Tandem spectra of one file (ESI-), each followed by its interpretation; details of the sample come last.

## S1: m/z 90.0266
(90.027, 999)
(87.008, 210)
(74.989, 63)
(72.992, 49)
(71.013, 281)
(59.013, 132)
No formula scored well. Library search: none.

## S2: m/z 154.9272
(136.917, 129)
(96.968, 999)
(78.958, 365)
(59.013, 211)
Neutral losses: H2O to 136.917. No formula scored well. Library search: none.

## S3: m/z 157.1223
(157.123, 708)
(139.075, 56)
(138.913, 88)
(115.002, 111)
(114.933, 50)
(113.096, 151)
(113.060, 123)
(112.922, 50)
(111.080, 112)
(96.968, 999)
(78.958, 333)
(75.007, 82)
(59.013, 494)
C9H17O2-; most likely C9H18O2 as [M-H]-. No structure assigned.

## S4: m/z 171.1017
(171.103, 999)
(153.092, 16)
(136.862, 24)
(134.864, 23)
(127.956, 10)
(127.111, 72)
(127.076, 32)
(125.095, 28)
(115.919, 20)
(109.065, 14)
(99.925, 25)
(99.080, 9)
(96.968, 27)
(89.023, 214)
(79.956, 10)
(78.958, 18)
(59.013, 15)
Neutral losses: CO2 to 127.111, CH2O2 to 125.095. Formula candidates: C9H15O3-, score 0.92. Assuming C9H15O3-: fragments: 153.092 C9H13O2-, 127.111 C8H15O-, 127.076 C7H11O2-, 125.095 C8H13O-, 109.065 C7H9O-, 99.080 C6H11O-, 89.023 C3H5O3-, 59.013 C2H3O2-. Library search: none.

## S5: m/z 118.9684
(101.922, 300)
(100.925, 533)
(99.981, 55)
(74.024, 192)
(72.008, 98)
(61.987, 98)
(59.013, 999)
No formula scored well. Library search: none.

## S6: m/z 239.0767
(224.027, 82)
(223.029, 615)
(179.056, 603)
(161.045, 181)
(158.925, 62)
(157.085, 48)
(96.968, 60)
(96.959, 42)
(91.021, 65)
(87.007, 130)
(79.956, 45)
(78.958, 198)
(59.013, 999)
Tentative composition C8H15O8-. Another ion of the same compound would help confirm this.

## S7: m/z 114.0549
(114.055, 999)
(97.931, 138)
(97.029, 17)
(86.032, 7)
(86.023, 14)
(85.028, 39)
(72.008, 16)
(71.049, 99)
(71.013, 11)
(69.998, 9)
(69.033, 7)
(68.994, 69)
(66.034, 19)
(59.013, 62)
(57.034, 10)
C5H8NO2-; most likely C5H9NO2 as [M-H]-. No structure assigned. Estimated probability 0.80.
Peak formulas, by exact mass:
  114.055 = C5H8NO2- precursor
  97.029 = C5H5O2- (loss of NH3)
  86.023 = C3H4NO2- (loss of C2H4)
  85.028 = C4H5O2- (loss of CH3N)
  72.008 = C2H2NO2- (loss of C3H6)
  71.049 = C4H7O- (loss of HNCO)
  71.013 = C3H3O2- (loss of C2H5N)
  69.033 = C4H5O- (loss of CH3NO)
  66.034 = C4H4N- (loss of CH4O2)
  59.013 = C2H3O2- (loss of C3H5N)
  57.034 = C3H5O- (loss of C2H3NO)
Chance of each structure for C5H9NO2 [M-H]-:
  Proline, O=C(O)C1CCCN1, p=0.19
  Allylglycine, C=CCC(N)C(=O)O, p=0.05
  none of these, p=0.76

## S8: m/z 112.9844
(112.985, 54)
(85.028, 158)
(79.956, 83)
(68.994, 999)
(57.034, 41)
Tentative composition C2F3O2-. The call may need more than this one scan. Estimated probability 0.69.
Peak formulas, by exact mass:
  112.985 = C2F3O2- precursor
  68.994 = CF3- (loss of CO2)
Chance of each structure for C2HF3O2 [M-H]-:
  Trifluoroacetic acid, O=C(O)C(F)(F)F, p=0.51
  none of these, p=0.49

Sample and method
Species named by the depositors: Rattus norvegicus
Instrument: Thermo Q Exactive HF-X Orbitrap
Method: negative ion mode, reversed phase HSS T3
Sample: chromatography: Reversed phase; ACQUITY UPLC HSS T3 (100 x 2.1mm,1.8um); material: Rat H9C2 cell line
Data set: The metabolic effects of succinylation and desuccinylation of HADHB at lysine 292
